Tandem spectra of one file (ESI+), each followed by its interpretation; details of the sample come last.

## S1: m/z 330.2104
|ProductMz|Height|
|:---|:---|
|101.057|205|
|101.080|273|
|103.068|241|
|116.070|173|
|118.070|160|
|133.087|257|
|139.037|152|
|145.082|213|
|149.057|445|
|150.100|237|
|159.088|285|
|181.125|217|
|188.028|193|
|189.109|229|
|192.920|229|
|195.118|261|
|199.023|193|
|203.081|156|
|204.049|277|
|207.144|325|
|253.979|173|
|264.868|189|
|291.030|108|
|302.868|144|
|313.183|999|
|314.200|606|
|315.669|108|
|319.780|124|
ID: Losses from the precursor: NH3 to 313.183. Small ions: 116.070 C5H10NO2+. Retention 2.1 min.

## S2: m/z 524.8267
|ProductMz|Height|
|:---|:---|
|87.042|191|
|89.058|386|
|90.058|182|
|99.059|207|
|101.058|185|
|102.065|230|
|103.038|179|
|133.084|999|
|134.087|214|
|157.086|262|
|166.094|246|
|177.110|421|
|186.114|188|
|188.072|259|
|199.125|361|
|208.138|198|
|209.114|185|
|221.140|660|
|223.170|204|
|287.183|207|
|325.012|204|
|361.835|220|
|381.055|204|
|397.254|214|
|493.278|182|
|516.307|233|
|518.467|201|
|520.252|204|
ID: Small ions: 103.038 C4H7O3+, 102.065 C3H8N3O+, 89.058 C4H9O2+. Retention 3.5 min.

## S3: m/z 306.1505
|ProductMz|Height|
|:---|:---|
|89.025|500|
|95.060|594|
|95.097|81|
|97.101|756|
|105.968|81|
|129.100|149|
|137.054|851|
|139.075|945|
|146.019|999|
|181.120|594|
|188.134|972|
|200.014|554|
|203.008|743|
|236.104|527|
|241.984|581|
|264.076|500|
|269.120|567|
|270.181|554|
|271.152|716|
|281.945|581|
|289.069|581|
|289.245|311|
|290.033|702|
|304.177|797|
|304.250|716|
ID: Small ions: 97.101 C7H13+, 95.060 C5H7N2+. Retention 2.2 min.

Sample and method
Source: Homo sapiens
Mass spectrometer: maXis
Clinical group: healthy
Treatment: personal products resumed
Time: week 9
Method: C18 positive ESI, maXis Q-TOF
Material: skin swab, Arm
Title: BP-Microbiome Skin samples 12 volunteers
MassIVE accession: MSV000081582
